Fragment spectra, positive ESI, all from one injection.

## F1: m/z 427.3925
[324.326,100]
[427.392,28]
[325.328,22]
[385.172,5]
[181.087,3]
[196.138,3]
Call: Best ion formula, uncertain: C25H51N2O3+. A better scan would help confirm this. (p = 0.86). RT 384 s.
Assigned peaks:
324.326 = C21H42NO+
427.392 = C25H51N2O3+ (precursor)
Candidates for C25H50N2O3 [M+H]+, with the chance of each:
0.47 carboxymethyl-dimethyl-[3-(octadecanoylamino)propyl]azanium, CCCCCCCCCCCCCCCCCC(=O)NCCC[N+](C)(C)CC(=O)[O-]
0.03 CC(C)CCCCCCCCCCCCCCC(=O)NCCC[N+](C)(C)CC(=O)[O-]
0.50 none of these

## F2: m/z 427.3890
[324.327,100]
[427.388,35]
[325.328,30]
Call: Tentatively carboxymethyl-dimethyl-[3-(octadecanoylamino)propyl]azanium, CCCCCCCCCCCCCCCCCC(=O)NCCC[N+](C)(C)CC(=O)[O-] or a related isomer (C25H50N2O3, [M+H]+). A better scan would help confirm this. (p = 0.55). RT 384 s.
Assigned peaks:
324.327 = C21H42NO+
427.388 = C25H51N2O3+ (precursor)
Candidates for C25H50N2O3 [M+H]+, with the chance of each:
0.55 carboxymethyl-dimethyl-[3-(octadecanoylamino)propyl]azanium, CCCCCCCCCCCCCCCCCC(=O)NCCC[N+](C)(C)CC(=O)[O-]
0.04 CC(C)CCCCCCCCCCCCCCC(=O)NCCC[N+](C)(C)CC(=O)[O-]
0.41 none of these

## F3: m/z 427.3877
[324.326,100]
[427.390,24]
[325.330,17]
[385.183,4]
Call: Tentatively carboxymethyl-dimethyl-[3-(octadecanoylamino)propyl]azanium, CCCCCCCCCCCCCCCCCC(=O)NCCC[N+](C)(C)CC(=O)[O-] or a related isomer (C25H50N2O3, [M+H]+). A better scan would help confirm this. (p = 0.54). RT 385 s.
Assigned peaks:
324.326 = C21H42NO+
427.390 = C25H51N2O3+ (precursor)
Candidates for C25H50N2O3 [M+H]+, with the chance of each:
0.54 carboxymethyl-dimethyl-[3-(octadecanoylamino)propyl]azanium, CCCCCCCCCCCCCCCCCC(=O)NCCC[N+](C)(C)CC(=O)[O-]
0.04 CC(C)CCCCCCCCCCCCCCC(=O)NCCC[N+](C)(C)CC(=O)[O-]
0.42 none of these

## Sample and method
Sample origin: Homo sapiens
MS platform: maXis
Preparation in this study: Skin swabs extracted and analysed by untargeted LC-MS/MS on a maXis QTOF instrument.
Material: skin swab
Clinical group: healthy
Title: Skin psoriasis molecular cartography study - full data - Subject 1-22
